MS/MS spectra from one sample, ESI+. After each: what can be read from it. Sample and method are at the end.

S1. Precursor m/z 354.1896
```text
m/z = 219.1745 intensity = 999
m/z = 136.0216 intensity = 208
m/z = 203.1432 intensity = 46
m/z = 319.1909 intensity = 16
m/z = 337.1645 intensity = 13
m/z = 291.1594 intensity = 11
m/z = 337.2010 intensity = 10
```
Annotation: Ranked ion formulas (unconfirmed): C22H28NOS+ 0.60. The first would be C22H27NOS as [M+H]+. Assuming C22H28NOS+: fragment formulas: 219.1745 C15H23O+, 203.1432 C14H19O+, 136.0216 C7H6NS+. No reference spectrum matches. RT 522 s.

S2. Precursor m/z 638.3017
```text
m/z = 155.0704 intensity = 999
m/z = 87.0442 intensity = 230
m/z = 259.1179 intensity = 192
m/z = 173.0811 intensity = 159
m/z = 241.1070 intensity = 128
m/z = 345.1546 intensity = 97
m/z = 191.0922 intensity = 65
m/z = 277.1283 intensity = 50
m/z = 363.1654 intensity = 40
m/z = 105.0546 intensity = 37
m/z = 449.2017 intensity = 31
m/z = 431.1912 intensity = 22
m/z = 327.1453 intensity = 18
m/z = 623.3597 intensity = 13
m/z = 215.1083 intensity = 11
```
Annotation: [M+NH4]+ of C28H44O15, probably CC(O)CC(=O)OC(C)CC(=O)OC(C)CC(=O)OC(C)CC(=O)OC(C)CC(=O)OC(C)CC(=O)OC(C)CC(=O)O. Likely class: Carboxylic acids and derivatives. RT 529 s.
Peaks: 363.1654 C16H27O9+; 345.1546 C16H25O8+; 277.1283 C12H21O7+; 259.1179 C12H19O6+; 241.1070 C12H17O5+; 191.0922 C8H15O5+; 173.0811 C8H13O4+; 155.0704 C8H11O3+; 87.0442 C4H7O2+
Chance of each structure for C28H44O15 [M+NH4]+: CC(O)CC(=O)OC(C)CC(=O)OC(C)CC(=O)OC(C)CC(=O)OC(C)CC(=O)OC(C)CC(=O)OC(C)CC(=O)O (75%); not listed (25%)

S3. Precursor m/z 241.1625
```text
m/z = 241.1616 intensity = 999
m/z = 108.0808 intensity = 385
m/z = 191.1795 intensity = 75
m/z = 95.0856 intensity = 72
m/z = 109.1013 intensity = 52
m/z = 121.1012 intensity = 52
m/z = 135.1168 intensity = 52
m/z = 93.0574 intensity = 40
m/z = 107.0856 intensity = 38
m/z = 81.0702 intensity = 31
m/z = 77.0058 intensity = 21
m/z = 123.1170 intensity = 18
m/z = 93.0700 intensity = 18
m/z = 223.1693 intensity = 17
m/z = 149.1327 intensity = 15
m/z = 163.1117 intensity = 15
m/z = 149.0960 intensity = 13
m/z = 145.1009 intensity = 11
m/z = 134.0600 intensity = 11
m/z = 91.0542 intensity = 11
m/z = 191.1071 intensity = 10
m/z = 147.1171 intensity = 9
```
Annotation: By mass alone: 135.1168 C10H15+, 121.1012 C9H13+, 109.1013 C8H13+, 107.0856 C8H11+, 95.0856 C7H11+, 81.0702 C6H9+. Formula: undetermined. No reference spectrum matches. RT 534 s.

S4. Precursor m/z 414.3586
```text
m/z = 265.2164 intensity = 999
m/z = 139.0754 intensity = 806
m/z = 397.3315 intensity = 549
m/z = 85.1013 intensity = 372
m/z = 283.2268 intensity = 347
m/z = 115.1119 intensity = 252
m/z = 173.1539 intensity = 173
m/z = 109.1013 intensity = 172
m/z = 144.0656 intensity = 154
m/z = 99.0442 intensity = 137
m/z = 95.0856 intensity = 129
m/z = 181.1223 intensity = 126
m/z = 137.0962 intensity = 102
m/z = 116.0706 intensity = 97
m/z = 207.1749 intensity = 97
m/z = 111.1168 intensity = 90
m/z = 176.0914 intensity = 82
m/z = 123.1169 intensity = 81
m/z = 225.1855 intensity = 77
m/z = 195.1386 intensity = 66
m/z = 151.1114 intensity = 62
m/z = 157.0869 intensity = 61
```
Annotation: Likely formula C24H44O4 ([M+NH4]+, ion C24H48NO4+). RT 677 s.
Peaks: 397.3315 C24H45O4+; 283.2268 C17H31O3+; 225.1855 C14H25O2+; 207.1749 C14H23O+; 195.1386 C12H19O2+; 181.1223 C11H17O2+; 176.0914 C7H14NO4+; 173.1539 C10H21O2+; 157.0869 C8H13O3+; 151.1114 C10H15O+; 139.0754 C8H11O2+; 137.0962 C9H13O+; 123.1169 C9H15+; 115.1119 C7H15O+; 111.1168 C8H15+; 109.1013 C8H13+; 99.0442 C5H7O2+; 95.0856 C7H11+; 85.1013 C6H13+

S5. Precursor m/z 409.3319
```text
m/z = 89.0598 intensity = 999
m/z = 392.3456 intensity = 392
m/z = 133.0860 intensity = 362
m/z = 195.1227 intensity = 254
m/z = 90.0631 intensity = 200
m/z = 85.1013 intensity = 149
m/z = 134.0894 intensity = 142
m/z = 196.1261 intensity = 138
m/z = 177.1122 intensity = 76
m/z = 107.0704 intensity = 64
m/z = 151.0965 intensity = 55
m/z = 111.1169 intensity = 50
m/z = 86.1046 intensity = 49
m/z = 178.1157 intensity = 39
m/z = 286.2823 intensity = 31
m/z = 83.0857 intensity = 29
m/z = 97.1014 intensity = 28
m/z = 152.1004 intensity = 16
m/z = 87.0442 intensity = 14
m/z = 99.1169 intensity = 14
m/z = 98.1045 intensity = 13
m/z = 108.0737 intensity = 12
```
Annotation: Ion formula probably C25H45O4+. This ion alone may not settle the call. RT 682 s.
Peaks: 151.0965 C6H15O4+; 111.1169 C8H15+; 107.0704 C4H11O3+; 85.1013 C6H13+

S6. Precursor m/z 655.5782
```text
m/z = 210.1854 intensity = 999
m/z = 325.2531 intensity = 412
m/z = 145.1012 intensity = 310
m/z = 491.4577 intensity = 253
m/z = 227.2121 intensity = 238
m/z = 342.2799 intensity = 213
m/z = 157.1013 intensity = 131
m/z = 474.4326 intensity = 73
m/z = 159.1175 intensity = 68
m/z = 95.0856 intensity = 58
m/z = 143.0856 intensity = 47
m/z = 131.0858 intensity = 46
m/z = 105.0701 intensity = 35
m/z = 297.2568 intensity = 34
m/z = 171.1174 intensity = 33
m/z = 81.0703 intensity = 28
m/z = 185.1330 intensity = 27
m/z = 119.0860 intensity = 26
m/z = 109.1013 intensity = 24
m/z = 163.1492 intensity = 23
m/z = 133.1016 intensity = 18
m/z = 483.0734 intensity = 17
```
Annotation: Ranked ion formulas (unconfirmed): C42H75N2O3+ 0.51. The first would be C42H74N2O3 as [M+H]+. Assuming C42H75N2O3+: assigned ions: 491.4577 C31H59N2O2+, 342.2799 C23H36NO+, 325.2531 C23H33O+, 227.2121 C13H27N2O+, 210.1854 C13H24NO+, 159.1175 C12H15+, 157.1013 C12H13+, 145.1012 C11H13+, 143.0856 C11H11+, 131.0858 C10H11+, 95.0856 C7H11+. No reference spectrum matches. RT 686 s.

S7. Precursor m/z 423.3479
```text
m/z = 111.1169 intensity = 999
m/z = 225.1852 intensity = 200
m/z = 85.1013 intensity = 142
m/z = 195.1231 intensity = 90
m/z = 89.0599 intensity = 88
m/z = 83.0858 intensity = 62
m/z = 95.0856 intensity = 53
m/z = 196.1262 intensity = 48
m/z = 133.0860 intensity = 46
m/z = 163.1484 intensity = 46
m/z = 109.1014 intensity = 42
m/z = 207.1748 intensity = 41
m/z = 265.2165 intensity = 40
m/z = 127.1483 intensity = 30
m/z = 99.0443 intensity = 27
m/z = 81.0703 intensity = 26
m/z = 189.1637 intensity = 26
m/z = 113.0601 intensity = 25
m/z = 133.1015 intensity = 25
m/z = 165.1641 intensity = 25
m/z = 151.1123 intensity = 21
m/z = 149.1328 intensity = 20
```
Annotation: Ranked ion formulas (unconfirmed): C26H47O4+ 0.76. Assuming C26H47O4+: fragments: 225.1852 C14H25O2+, 207.1748 C14H23O+, 163.1484 C12H19+, 111.1169 C8H15+, 109.1014 C8H13+, 95.0856 C7H11+, 85.1013 C6H13+, 83.0858 C6H11+. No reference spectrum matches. RT 694 s.

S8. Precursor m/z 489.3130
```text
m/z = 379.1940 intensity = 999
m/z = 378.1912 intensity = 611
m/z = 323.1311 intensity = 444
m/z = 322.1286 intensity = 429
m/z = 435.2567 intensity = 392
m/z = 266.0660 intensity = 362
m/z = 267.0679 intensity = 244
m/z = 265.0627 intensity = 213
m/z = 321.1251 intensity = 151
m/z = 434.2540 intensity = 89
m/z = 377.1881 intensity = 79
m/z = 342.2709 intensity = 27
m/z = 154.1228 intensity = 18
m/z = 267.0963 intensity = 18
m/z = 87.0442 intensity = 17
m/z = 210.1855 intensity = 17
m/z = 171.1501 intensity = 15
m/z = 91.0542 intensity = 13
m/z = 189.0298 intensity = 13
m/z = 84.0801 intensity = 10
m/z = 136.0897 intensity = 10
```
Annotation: Composition C29H46O4P+; not identified further. A better scan would help confirm this. Some main peaks are unassigned, so the spectrum may be mixed. RT 719 s.

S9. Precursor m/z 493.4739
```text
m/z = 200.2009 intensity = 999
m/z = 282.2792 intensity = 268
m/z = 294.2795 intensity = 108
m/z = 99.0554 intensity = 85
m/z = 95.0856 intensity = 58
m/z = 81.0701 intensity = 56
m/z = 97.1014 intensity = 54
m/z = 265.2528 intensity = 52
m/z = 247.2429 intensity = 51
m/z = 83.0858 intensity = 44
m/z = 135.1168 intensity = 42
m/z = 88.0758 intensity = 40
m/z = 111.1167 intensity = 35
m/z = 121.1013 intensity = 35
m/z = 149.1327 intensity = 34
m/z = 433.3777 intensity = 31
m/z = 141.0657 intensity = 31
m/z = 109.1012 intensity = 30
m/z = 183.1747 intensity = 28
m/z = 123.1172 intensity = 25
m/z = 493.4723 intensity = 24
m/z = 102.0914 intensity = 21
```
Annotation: Ranked ion formulas (unconfirmed): C31H61N2O2+ 0.61. Assuming C31H61N2O2+: main product ions: 294.2795 C19H36NO+, 282.2792 C18H36NO+, 265.2528 C18H33O+, 247.2429 C18H31+, 200.2009 C12H26NO+, 135.1168 C10H15+, 99.0554 C4H7N2O+, 97.1014 C7H13+, 95.0856 C7H11+, 88.0758 C4H10NO+, 83.0858 C6H11+, 81.0701 C6H9+. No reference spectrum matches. RT 727 s.

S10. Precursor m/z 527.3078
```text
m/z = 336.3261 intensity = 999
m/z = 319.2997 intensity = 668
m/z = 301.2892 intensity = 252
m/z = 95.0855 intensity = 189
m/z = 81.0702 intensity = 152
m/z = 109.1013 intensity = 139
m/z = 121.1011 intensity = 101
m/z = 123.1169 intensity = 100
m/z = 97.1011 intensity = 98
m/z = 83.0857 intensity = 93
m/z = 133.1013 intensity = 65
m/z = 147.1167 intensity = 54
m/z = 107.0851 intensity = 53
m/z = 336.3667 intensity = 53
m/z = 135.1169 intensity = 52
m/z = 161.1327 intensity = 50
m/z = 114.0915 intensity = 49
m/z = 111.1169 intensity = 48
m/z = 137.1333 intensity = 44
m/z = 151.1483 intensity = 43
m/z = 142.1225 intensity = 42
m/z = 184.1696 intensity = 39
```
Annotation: By mass alone: 161.1327 C12H17+, 147.1167 C11H15+, 135.1169 C10H15+, 133.1013 C10H13+, 123.1169 C9H15+, 121.1011 C9H13+, 109.1013 C8H13+, 107.0851 C8H11+, 97.1011 C7H13+, 95.0855 C7H11+, 83.0857 C6H11+, 81.0702 C6H9+. Ranked ion formulas (unconfirmed): C25H43N4O8+ 0.11. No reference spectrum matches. RT 728 s.

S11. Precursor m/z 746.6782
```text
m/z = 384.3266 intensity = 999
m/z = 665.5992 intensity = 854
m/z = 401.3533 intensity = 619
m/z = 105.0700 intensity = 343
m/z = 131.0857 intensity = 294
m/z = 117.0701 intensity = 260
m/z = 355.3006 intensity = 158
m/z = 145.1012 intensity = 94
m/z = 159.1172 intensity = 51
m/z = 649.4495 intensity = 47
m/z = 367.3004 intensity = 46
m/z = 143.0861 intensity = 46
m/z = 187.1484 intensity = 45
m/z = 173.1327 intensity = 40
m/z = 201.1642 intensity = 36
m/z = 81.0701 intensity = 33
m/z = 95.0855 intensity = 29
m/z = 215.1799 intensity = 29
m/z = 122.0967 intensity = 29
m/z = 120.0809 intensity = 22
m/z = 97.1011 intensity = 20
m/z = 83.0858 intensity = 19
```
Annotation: By mass alone: 159.1172 C12H15+, 145.1012 C11H13+, 131.0857 C10H11+, 117.0701 C9H9+, 105.0700 C8H9+. Ranked ion formulas (unconfirmed): C46H88N3O4+ 0.35. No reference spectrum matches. RT 729 s.

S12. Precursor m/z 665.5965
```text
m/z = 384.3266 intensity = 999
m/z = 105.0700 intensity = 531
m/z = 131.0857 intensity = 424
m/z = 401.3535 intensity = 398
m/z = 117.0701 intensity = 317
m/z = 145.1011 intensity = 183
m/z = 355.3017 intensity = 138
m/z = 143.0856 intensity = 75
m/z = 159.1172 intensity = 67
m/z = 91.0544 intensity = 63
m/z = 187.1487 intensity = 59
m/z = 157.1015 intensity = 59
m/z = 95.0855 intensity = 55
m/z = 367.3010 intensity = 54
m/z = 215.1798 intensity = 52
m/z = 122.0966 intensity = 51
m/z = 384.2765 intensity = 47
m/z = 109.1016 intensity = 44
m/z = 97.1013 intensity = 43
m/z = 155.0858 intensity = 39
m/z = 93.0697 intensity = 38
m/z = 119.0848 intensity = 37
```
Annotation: Ion formula probably C44H77N2O2+. RT 730 s.
Peaks: 401.3535 C26H45N2O+; 384.3266 C26H42NO+; 215.1798 C16H23+; 187.1487 C14H19+; 159.1172 C12H15+; 157.1015 C12H13+; 145.1011 C11H13+; 143.0856 C11H11+; 131.0857 C10H11+; 122.0966 C8H12N+; 117.0701 C9H9+; 109.1016 C8H13+; 105.0700 C8H9+; 97.1013 C7H13+; 95.0855 C7H11+; 91.0544 C7H7+
Chance of each structure for C44H76N2O2 [M+H]+: CCCCCCCCC=CCCCCCCCC(=O)NCc1cccc(CNC(=O)CCCCCCCC=CCCCCCCCC)c1 (16%); CCCCCCCCC=CCCCCCCCC(=O)NCc1ccc(CNC(=O)CCCCCCCC=CCCCCCCCC)cc1 (5%); not listed (79%)

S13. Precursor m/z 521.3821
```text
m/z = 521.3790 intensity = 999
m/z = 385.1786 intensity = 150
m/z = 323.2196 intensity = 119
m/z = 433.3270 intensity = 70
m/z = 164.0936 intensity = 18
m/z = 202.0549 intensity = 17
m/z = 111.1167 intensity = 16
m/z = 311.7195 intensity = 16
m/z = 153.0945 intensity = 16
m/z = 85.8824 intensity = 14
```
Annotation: Composition C29H54NaO6+; not identified further. This ion alone may not settle the call. RT 744 s.

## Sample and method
Source given for the study: environmental samples
Mass spectrometer: Q Exactive
Preparation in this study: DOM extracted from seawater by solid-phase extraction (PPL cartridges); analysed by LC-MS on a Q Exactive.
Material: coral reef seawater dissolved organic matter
Extract: solid-phase extraction (PPL)
Method: Q Exactive LC-MS
Setting: coral reef
Dataset: DOM - Curacao Coral Reef
Accession: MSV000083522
